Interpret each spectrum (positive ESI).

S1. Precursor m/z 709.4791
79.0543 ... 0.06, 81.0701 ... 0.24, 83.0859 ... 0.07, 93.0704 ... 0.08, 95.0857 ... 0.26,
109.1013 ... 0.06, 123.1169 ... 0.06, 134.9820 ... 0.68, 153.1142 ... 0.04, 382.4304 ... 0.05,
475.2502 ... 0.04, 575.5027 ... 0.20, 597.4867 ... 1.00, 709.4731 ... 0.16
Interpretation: Ion C38H71NaO8P+, likely [M+Na]+ of C38H71O8P; structure open. Likely class: Glycerophospholipids. Confidence 0.98. It comes off at 5.3 min.
Assigned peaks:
- 79.0543: C6H7+
- 81.0701: C6H9+
- 83.0859: C6H11+
- 93.0704: C7H9+
- 95.0857: C7H11+
- 109.1013: C8H13+
- 123.1169: C9H15+
- 134.9820: CH5NaO4P+
- 709.4731: precursor
Ranked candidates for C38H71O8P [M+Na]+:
- CCCCCC=CCC=CCCCCCCCC(=O)OC(COC(=O)CCCCCCCCCCCCCCC)COP(=O)(O)OC: 0.30
- CCCCCC=CCC=CCCCCCCCC(=O)OCC(COP(=O)(O)OC)OC(=O)CCCCCCCCCCCCCCC (in silico): 0.05
- CCCCCCC=CCC=CCCCCCCCC(=O)OC(COC(=O)CCCCCCCCCCCCCC)COP(=O)(O)OC: 0.04
- CCCCCC=CCC=CCCCCCCCCCC(=O)OC(COC(=O)CCCCCCCCCCCCC)COP(=O)(O)OC: 0.03
- not listed: 0.58

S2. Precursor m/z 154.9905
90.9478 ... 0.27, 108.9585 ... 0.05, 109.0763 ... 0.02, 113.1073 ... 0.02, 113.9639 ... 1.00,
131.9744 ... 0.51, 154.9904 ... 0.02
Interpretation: Likely inorganic or metal-containing ion. Confidence 0.80. It comes off at 5.2 min.

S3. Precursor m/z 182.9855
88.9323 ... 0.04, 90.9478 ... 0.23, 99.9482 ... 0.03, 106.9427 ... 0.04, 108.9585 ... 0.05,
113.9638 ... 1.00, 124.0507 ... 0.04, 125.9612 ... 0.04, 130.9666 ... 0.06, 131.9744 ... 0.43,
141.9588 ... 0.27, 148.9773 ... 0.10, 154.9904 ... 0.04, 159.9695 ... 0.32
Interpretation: Likely iron adduct ion: FeC5H7N2O2+. Confidence 0.91. It comes off at 5.3 min.

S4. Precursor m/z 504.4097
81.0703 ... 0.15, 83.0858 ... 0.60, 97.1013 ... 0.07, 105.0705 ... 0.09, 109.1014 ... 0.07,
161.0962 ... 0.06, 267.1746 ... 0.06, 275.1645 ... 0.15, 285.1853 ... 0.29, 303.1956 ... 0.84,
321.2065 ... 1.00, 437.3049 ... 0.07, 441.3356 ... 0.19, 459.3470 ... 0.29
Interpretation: Low-mass fragments fit 109.1014 C8H13+, 105.0705 C8H9+, 97.1013 C7H13+, 83.0858 C6H11+, 81.0703 C6H9+. It comes off at 5.2 min.

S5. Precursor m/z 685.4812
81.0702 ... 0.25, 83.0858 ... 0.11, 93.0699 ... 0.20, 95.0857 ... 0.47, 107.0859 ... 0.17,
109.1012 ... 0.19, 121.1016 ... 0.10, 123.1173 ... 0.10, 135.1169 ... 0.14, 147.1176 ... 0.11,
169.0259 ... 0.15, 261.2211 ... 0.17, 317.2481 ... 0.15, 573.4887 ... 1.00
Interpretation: Tentatively CCC=CCC=CCC=CCCCCCCCC(=O)OC(COC(=O)CCCCCCCCCCCCCCC)COP(=O)(O)OC or a related isomer (C38H69O8P, [M+H]+). Confidence 0.56. It comes off at 5.3 min.
Assigned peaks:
- 81.0702: C6H9+
- 83.0858: C6H11+
- 93.0699: C7H9+
- 95.0857: C7H11+
- 107.0859: C8H11+
- 109.1012: C8H13+
- 121.1016: C9H13+
- 123.1173: C9H15+
- 135.1169: C10H15+
- 147.1176: C11H15+
- 169.0259: C4H10O5P+
- 261.2211: C18H29O+
- 317.2481: C21H33O2+
- 573.4887: C37H65O4+
Ranked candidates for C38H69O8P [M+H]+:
- CCC=CCC=CCC=CCCCCCCCC(=O)OC(COC(=O)CCCCCCCCCCCCCCC)COP(=O)(O)OC: 0.56
- CCC=CCC=CCC=CCCCCCCCC(=O)OCC(COP(=O)(O)OC)OC(=O)CCCCCCCCCCCCCCC (in silico): 0.05
- not listed: 0.39

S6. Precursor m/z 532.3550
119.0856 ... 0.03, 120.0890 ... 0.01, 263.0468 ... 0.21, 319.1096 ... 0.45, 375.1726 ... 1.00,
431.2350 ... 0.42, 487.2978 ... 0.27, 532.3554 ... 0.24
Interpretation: Precursor loses C2H7N to 487.2978. Tentative formulas, best first: C31H51NO4P+ (97% of fragment height). It comes off at 5.6 min.

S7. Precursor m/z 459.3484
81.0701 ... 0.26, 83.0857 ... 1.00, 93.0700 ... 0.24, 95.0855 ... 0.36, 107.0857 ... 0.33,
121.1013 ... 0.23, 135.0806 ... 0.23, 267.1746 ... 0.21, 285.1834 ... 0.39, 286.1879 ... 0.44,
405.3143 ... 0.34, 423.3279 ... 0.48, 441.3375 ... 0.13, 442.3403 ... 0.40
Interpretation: Tentative composition C29H47O4+. Confidence 0.88. It comes off at 5.4 min.
Assigned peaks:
- 81.0701: C6H9+
- 83.0857: C6H11+
- 93.0700: C7H9+
- 95.0855: C7H11+
- 107.0857: C8H11+
- 121.1013: C9H13+
- 135.0806: C9H11O+
- 405.3143: C29H41O+
- 423.3279: C29H43O2+
- 441.3375: C29H45O3+
Ranked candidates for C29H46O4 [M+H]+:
- homaxisterol B2, CCC(C=CC(C)C1CCC2C1(C)CCC13OC21C(O)C1OC12CC(O)CCC23C)C(C)C: 0.04
- CC(=CC(C)C1CCC2C3=CC(=O)C4(O)CC(O)CCC4(C)C3(O)CCC21C)C(C)C(C)C: 0.03
- Topsentisterol C1, CC(CCC(C)C1CCC2C3=CC(=O)C4(O)CC(O)CCC4(C)C3(O)CCC21C)C1CC1C: 0.03
- not listed: 0.90

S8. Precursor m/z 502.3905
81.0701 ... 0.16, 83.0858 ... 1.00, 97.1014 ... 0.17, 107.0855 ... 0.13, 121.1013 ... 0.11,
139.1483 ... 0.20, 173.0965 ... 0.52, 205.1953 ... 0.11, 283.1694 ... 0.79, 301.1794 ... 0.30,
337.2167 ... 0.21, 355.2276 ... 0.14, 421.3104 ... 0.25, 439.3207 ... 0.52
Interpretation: Tentative composition C31H52NO4+. This scan alone may not settle the call. Confidence 0.80. It comes off at 5.5 min.
Assigned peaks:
- 81.0701: C6H9+
- 83.0858: C6H11+
- 97.1014: C7H13+
- 107.0855: C8H11+
- 121.1013: C9H13+
- 139.1483: C10H19+
- 173.0965: C12H13O+
- 205.1953: C15H25+
- 301.1794: C19H25O3+
- 421.3104: C29H41O2+
- 439.3207: C29H43O3+

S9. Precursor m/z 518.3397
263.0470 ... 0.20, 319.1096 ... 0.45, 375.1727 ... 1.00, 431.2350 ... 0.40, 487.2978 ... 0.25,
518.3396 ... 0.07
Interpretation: Precursor loses CH5N to 487.2978. Tentative formulas, best first: C30H49NO4P+ (100% of fragment height). It comes off at 5.5 min.

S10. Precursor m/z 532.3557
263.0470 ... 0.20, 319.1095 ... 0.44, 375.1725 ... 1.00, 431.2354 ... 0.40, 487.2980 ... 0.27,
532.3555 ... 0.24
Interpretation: Precursor loses C2H7N to 487.2980. Tentative formulas, best first: C31H51NO4P+ (100% of fragment height). It comes off at 5.7 min.

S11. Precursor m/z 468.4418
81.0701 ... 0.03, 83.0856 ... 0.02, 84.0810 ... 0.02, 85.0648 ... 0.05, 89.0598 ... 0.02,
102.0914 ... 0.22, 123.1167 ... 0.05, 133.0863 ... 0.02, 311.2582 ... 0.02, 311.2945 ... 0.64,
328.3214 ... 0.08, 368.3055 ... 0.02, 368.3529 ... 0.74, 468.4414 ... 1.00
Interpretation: Likely CCCCCCCCCCCCCCCCCC(=O)OCCN1C(C)(C)CC(O)CC1(C)C or a close isomer (C29H57NO3, [M+H]+). Likely class: Fatty Acyls. Confidence 0.71. It comes off at 5.3 min.
Assigned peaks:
- 85.0648: C5H9O+
- 102.0914: C5H12NO+
- 123.1167: C9H15+
- 311.2945: C20H39O2+
- 328.3214: C20H42NO2+
- 368.3529: C23H46NO2+
- 468.4414: precursor
Ranked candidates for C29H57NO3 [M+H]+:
- CCCCCCCCCCCCCCCCCC(=O)OCCN1C(C)(C)CC(O)CC1(C)C: 0.71
- not listed: 0.29

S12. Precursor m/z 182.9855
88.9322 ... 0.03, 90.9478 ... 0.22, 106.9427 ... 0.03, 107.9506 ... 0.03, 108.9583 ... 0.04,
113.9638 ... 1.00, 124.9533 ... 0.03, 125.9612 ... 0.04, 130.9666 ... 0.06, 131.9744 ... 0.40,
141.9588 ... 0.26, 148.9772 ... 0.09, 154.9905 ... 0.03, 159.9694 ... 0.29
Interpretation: Likely iron adduct ion: FeC5H7N2O2+. Confidence 0.91. It comes off at 5.2 min.

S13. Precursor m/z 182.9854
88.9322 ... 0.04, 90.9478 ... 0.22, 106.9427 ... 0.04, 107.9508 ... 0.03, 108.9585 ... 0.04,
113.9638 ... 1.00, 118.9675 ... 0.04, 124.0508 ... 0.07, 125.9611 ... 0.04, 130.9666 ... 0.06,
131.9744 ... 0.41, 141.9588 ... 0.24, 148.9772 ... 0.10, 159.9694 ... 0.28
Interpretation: Likely inorganic or metal-containing ion. Confidence 0.80. It comes off at 5.4 min.

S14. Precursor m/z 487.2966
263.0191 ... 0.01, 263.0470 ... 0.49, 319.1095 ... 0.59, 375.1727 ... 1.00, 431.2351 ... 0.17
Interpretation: Tentatively CC(C)(C)c1cc2c(c(C(C)(C)C)c1)OP(=O)(O)Oc1c(cc(C(C)(C)C)cc1C(C)(C)C)C2 (C29H43O4P, [M+H]+). Likely class: Organic phosphoric acids and derivatives. Confidence 0.54. It comes off at 5.7 min.
Assigned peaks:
- 263.0470: C13H12O4P+
- 319.1095: C17H20O4P+
- 375.1727: C21H28O4P+
- 431.2351: C25H36O4P+
Ranked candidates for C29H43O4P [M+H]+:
- CC(C)(C)c1cc2c(c(C(C)(C)C)c1)OP(=O)(O)Oc1c(cc(C(C)(C)C)cc1C(C)(C)C)C2: 0.54
- CC(C)(C)c1ccc2c(C(C)(C)C)c1Cc1c(C(C)(C)C)ccc(c1C(C)(C)C)OP(=O)(O)O2: 0.04
- COP1(=O)Oc2c(cc(C(C)(C)C)cc2C(C)(C)C)-c2cc(C(C)(C)C)cc(C(C)(C)C)c2O1: 0.04
- CC(C)(C)c1cc2c(c(C(C)(C)C)c1)Cc1c(cc(C(C)(C)C)cc1C(C)(C)C)OP(=O)(O)O2: 0.04
- not listed: 0.34

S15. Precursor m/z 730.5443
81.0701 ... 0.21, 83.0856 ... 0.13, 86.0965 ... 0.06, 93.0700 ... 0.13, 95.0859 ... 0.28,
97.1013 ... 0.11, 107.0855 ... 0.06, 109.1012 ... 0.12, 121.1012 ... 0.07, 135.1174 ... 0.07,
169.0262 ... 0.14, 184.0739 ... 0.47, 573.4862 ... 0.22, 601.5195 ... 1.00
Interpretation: Low-mass fragments fit 135.1174 C10H15+, 121.1012 C9H13+, 109.1012 C8H13+, 107.0855 C8H11+, 97.1013 C7H13+, 95.0859 C7H11+, 93.0700 C7H9+, 86.0965 C5H12N+, 83.0856 C6H11+, 81.0701 C6H9+. Tentative formulas, best first: C40H76NO10+ (92% of fragment height). It comes off at 5.3 min.

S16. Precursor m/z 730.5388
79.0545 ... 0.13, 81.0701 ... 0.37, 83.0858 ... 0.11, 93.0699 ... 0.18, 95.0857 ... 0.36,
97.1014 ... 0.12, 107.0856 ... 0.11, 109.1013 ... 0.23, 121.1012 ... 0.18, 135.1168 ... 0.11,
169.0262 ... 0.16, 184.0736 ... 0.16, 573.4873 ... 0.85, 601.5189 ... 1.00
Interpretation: Tentative composition C40H77NO8P+. Confidence 0.55. It comes off at 5.7 min.
Assigned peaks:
- 79.0545: C6H7+
- 81.0701: C6H9+
- 83.0858: C6H11+
- 93.0699: C7H9+
- 95.0857: C7H11+
- 97.1014: C7H13+
- 107.0856: C8H11+
- 109.1013: C8H13+
- 121.1012: C9H13+
- 135.1168: C10H15+
- 169.0262: C4H10O5P+
- 184.0736: C5H15NO4P+
- 573.4873: C37H65O4+
- 601.5189: C39H69O4+

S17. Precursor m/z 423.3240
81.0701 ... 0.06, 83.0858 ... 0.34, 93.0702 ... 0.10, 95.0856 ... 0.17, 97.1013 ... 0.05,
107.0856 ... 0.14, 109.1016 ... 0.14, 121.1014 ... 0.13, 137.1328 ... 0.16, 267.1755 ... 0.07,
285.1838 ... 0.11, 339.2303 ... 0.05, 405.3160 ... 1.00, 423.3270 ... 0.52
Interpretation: Low-mass fragments fit 137.1328 C10H17+, 121.1014 C9H13+, 109.1016 C8H13+, 107.0856 C8H11+, 97.1013 C7H13+, 95.0856 C7H11+, 93.0702 C7H9+, 83.0858 C6H11+, 81.0701 C6H9+. It comes off at 5.5 min.

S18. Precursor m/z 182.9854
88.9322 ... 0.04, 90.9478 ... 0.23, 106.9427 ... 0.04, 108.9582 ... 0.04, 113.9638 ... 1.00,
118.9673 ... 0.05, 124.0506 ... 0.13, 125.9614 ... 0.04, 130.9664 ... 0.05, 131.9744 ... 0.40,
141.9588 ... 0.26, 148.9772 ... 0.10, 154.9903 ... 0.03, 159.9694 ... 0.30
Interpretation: Likely inorganic or metal-containing ion. Confidence 0.80. It comes off at 5.5 min.

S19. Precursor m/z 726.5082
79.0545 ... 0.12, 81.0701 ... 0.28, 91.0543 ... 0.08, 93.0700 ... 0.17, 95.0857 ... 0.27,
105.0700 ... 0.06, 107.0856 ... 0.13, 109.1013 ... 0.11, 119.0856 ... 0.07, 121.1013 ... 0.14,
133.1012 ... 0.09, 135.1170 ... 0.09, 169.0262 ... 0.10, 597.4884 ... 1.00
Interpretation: Tentatively CCC=CCC=CCC=CCCCCCCCC(=O)OC(COC(=O)CCCCCCCC=CCC=CCCCCC)COP(=O)(O)OC or a related isomer (C40H69O8P, [M+NH4]+). Likely class: Glycerophospholipids. Confidence 0.66. It comes off at 5.4 min.
Assigned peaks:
- 79.0545: C6H7+
- 81.0701: C6H9+
- 91.0543: C7H7+
- 93.0700: C7H9+
- 95.0857: C7H11+
- 105.0700: C8H9+
- 107.0856: C8H11+
- 109.1013: C8H13+
- 119.0856: C9H11+
- 121.1013: C9H13+
- 133.1012: C10H13+
- 135.1170: C10H15+
- 169.0262: C4H10O5P+
Ranked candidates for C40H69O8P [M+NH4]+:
- CCC=CCC=CCC=CCCCCCCCC(=O)OC(COC(=O)CCCCCCCC=CCC=CCCCCC)COP(=O)(O)OC: 0.66
- CCC=CCC=CCC=CCCCCCCCCCC(=O)OC(COC(=O)CCCCCCCC=CCC=CCCC)COP(=O)(O)OC: 0.04
- not listed: 0.30

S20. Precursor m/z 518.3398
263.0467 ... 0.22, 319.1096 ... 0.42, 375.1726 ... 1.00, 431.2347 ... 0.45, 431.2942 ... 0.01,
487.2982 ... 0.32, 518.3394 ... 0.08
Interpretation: Precursor loses CH5N to 487.2982. Tentative formulas, best first: C30H49NO4P+ (100% of fragment height). It comes off at 5.7 min.

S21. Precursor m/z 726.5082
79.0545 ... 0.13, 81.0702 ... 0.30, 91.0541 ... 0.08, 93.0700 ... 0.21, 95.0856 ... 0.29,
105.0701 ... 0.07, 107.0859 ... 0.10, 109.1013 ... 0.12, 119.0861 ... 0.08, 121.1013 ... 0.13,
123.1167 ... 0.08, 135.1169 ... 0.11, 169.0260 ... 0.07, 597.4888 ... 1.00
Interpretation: Tentatively CCC=CCC=CCC=CCCCCCCCC(=O)OC(COC(=O)CCCCCCCC=CCC=CCCCCC)COP(=O)(O)OC or a related isomer (C40H69O8P, [M+NH4]+). Likely class: Glycerophospholipids. Confidence 0.66. It comes off at 5.3 min.
Assigned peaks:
- 79.0545: C6H7+
- 81.0702: C6H9+
- 91.0541: C7H7+
- 93.0700: C7H9+
- 95.0856: C7H11+
- 105.0701: C8H9+
- 107.0859: C8H11+
- 109.1013: C8H13+
- 119.0861: C9H11+
- 121.1013: C9H13+
- 123.1167: C9H15+
- 135.1169: C10H15+
- 169.0260: C4H10O5P+
- 597.4888: C39H65O4+
Ranked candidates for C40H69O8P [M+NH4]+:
- CCC=CCC=CCC=CCCCCCCCC(=O)OC(COC(=O)CCCCCCCC=CCC=CCCCCC)COP(=O)(O)OC: 0.66
- CCC=CCC=CCC=CCCCCCCCCCC(=O)OC(COC(=O)CCCCCCCC=CCC=CCCC)COP(=O)(O)OC: 0.04
- not listed: 0.30

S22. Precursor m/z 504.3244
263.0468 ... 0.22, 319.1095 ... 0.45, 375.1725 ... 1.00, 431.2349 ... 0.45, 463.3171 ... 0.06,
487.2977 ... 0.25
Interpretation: Tentatively CC(C)(C)c1cc2c(c(C(C)(C)C)c1)OP(=O)(O)Oc1c(cc(C(C)(C)C)cc1C(C)(C)C)C2 (C29H43O4P, [M+NH4]+). Confidence 0.63. It comes off at 5.6 min.
Assigned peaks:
- 263.0468: C13H12O4P+
- 319.1095: C17H20O4P+
- 375.1725: C21H28O4P+
- 431.2349: C25H36O4P+
- 487.2977: C29H44O4P+
Ranked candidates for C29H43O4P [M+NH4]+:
- CC(C)(C)c1cc2c(c(C(C)(C)C)c1)OP(=O)(O)Oc1c(cc(C(C)(C)C)cc1C(C)(C)C)C2: 0.63
- not listed: 0.37

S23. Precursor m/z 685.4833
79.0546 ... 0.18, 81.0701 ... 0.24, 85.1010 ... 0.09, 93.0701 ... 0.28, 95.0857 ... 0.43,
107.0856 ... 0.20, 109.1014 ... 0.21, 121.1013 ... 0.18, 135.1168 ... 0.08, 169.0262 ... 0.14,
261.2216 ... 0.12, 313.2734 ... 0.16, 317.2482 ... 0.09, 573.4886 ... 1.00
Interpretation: Tentatively CCC=CCC=CCC=CCCCCCCCC(=O)OC(COC(=O)CCCCCCCCCCCCCCC)COP(=O)(O)OC or a related isomer (C38H69O8P, [M+H]+). Likely class: Glycerophospholipids. Confidence 0.56. It comes off at 5.6 min.
Assigned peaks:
- 79.0546: C6H7+
- 81.0701: C6H9+
- 85.1010: C6H13+
- 93.0701: C7H9+
- 95.0857: C7H11+
- 107.0856: C8H11+
- 109.1014: C8H13+
- 121.1013: C9H13+
- 135.1168: C10H15+
- 169.0262: C4H10O5P+
- 261.2216: C18H29O+
- 313.2734: C19H37O3+
- 317.2482: C21H33O2+
- 573.4886: C37H65O4+
Ranked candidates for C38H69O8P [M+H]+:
- CCC=CCC=CCC=CCCCCCCCC(=O)OC(COC(=O)CCCCCCCCCCCCCCC)COP(=O)(O)OC: 0.56
- CCC=CCC=CCC=CCCCCCCCC(=O)OCC(COP(=O)(O)OC)OC(=O)CCCCCCCCCCCCCCC (in silico): 0.05
- not listed: 0.39

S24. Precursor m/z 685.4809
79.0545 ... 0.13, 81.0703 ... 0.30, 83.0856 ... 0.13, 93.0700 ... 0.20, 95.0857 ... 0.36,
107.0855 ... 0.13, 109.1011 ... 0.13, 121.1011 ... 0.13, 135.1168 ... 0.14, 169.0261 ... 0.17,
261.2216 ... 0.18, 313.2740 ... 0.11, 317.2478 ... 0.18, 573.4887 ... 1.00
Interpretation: Tentatively CCC=CCC=CCC=CCCCCCCCC(=O)OC(COC(=O)CCCCCCCCCCCCCCC)COP(=O)(O)OC or a related isomer (C38H69O8P, [M+H]+). Likely class: Glycerophospholipids. Confidence 0.56. It comes off at 5.4 min.
Assigned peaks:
- 79.0545: C6H7+
- 81.0703: C6H9+
- 83.0856: C6H11+
- 93.0700: C7H9+
- 95.0857: C7H11+
- 107.0855: C8H11+
- 109.1011: C8H13+
- 121.1011: C9H13+
- 135.1168: C10H15+
- 169.0261: C4H10O5P+
- 261.2216: C18H29O+
- 313.2740: C19H37O3+
- 317.2478: C21H33O2+
- 573.4887: C37H65O4+
Ranked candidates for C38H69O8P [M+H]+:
- CCC=CCC=CCC=CCCCCCCCC(=O)OC(COC(=O)CCCCCCCCCCCCCCC)COP(=O)(O)OC: 0.56
- CCC=CCC=CCC=CCCCCCCCC(=O)OCC(COP(=O)(O)OC)OC(=O)CCCCCCCCCCCCCCC (in silico): 0.05
- not listed: 0.39

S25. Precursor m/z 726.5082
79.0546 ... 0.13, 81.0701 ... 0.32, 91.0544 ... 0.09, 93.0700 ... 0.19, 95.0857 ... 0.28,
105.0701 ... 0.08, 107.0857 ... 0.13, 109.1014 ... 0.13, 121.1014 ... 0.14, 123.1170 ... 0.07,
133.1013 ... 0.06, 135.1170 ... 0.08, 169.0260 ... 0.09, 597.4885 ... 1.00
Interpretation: Tentatively CCC=CCC=CCC=CCCCCCCCC(=O)OC(COC(=O)CCCCCCCC=CCC=CCCCCC)COP(=O)(O)OC or a related isomer (C40H69O8P, [M+NH4]+). Likely class: Glycerophospholipids. Confidence 0.66. It comes off at 5.4 min.
Assigned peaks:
- 79.0546: C6H7+
- 81.0701: C6H9+
- 91.0544: C7H7+
- 93.0700: C7H9+
- 95.0857: C7H11+
- 105.0701: C8H9+
- 107.0857: C8H11+
- 109.1014: C8H13+
- 121.1014: C9H13+
- 123.1170: C9H15+
- 133.1013: C10H13+
- 135.1170: C10H15+
- 169.0260: C4H10O5P+
Ranked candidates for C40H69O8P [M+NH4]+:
- CCC=CCC=CCC=CCCCCCCCC(=O)OC(COC(=O)CCCCCCCC=CCC=CCCCCC)COP(=O)(O)OC: 0.66
- CCC=CCC=CCC=CCCCCCCCCCC(=O)OC(COC(=O)CCCCCCCC=CCC=CCCC)COP(=O)(O)OC: 0.04
- not listed: 0.30

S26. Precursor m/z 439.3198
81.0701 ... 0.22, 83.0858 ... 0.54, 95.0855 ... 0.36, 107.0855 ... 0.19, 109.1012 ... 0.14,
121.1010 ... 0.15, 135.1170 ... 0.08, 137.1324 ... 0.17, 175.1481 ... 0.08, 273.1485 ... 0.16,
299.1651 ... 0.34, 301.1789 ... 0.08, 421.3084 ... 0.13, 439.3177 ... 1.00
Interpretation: Precursor loses H2O to 421.3084. Tentative formulas, best first: C29H43O3+ (95% of fragment height). Under C29H43O3+: assigned ions: 301.1789 C19H25O3+, 299.1651 C19H23O3+, 273.1485 C17H21O3+, 175.1481 C13H19+, 137.1324 C10H17+, 135.1170 C10H15+, 121.1010 C9H13+, 109.1012 C8H13+, 107.0855 C8H11+, 95.0855 C7H11+, 83.0858 C6H11+, 81.0701 C6H9+. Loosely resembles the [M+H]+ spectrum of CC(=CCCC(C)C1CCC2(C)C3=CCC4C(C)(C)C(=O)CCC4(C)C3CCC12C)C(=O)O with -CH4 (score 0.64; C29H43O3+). It comes off at 5.7 min.

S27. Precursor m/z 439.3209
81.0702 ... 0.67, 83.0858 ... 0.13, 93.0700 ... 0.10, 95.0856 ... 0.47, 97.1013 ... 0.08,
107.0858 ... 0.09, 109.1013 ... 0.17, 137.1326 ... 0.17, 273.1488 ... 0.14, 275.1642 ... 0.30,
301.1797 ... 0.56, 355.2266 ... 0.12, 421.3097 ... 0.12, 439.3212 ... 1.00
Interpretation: The ion is C29H43O3+. This scan alone may not settle the call. Confidence 0.98. It comes off at 5.5 min.
Assigned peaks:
- 81.0702: C6H9+
- 83.0858: C6H11+
- 93.0700: C7H9+
- 95.0856: C7H11+
- 97.1013: C7H13+
- 107.0858: C8H11+
- 109.1013: C8H13+
- 137.1326: C10H17+
- 273.1488: C17H21O3+
- 275.1642: C17H23O3+
- 301.1797: C19H25O3+
- 355.2266: C23H31O3+
- 421.3097: C29H41O2+
- 439.3212: precursor

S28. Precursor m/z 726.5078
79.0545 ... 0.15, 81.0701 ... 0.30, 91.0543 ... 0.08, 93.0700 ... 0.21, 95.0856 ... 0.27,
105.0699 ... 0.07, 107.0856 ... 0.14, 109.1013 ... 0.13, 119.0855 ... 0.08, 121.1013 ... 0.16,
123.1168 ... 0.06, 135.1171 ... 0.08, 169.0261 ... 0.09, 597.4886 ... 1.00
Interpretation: Tentatively CCC=CCC=CCC=CCCCCCCCC(=O)OC(COC(=O)CCCCCCCC=CCC=CCCCCC)COP(=O)(O)OC or a related isomer (C40H69O8P, [M+NH4]+). Likely class: Glycerophospholipids. Confidence 0.66. It comes off at 5.5 min.
Assigned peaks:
- 79.0545: C6H7+
- 81.0701: C6H9+
- 91.0543: C7H7+
- 93.0700: C7H9+
- 95.0856: C7H11+
- 105.0699: C8H9+
- 107.0856: C8H11+
- 109.1013: C8H13+
- 119.0855: C9H11+
- 121.1013: C9H13+
- 123.1168: C9H15+
- 135.1171: C10H15+
- 169.0261: C4H10O5P+
Ranked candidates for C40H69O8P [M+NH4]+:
- CCC=CCC=CCC=CCCCCCCCC(=O)OC(COC(=O)CCCCCCCC=CCC=CCCCCC)COP(=O)(O)OC: 0.66
- CCC=CCC=CCC=CCCCCCCCCCC(=O)OC(COC(=O)CCCCCCCC=CCC=CCCC)COP(=O)(O)OC: 0.04
- not listed: 0.30

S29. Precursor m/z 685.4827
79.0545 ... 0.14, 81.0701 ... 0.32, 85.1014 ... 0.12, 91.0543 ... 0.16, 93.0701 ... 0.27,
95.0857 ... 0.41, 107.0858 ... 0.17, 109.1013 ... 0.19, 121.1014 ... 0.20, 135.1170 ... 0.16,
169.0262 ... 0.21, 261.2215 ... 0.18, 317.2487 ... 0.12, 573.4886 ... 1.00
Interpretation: Tentatively CCC=CCC=CCC=CCCCCCCCC(=O)OC(COC(=O)CCCCCCCCCCCCCCC)COP(=O)(O)OC or a related isomer (C38H69O8P, [M+H]+). Likely class: Glycerophospholipids. Confidence 0.56. It comes off at 5.5 min.
Assigned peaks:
- 79.0545: C6H7+
- 81.0701: C6H9+
- 85.1014: C6H13+
- 91.0543: C7H7+
- 93.0701: C7H9+
- 95.0857: C7H11+
- 107.0858: C8H11+
- 109.1013: C8H13+
- 121.1014: C9H13+
- 135.1170: C10H15+
- 169.0262: C4H10O5P+
- 261.2215: C18H29O+
- 317.2487: C21H33O2+
- 573.4886: C37H65O4+
Ranked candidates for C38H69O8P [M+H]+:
- CCC=CCC=CCC=CCCCCCCCC(=O)OC(COC(=O)CCCCCCCCCCCCCCC)COP(=O)(O)OC: 0.56
- CCC=CCC=CCC=CCCCCCCCC(=O)OCC(COP(=O)(O)OC)OC(=O)CCCCCCCCCCCCCCC (in silico): 0.05
- not listed: 0.39

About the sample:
Sample origin: Cucumis melo
Mass spectrometer: Q Exactive
Material: root
Treatment: Bacillus FZB42
Dataset: bacterized plants
Keywords: Bacterized plants
MassIVE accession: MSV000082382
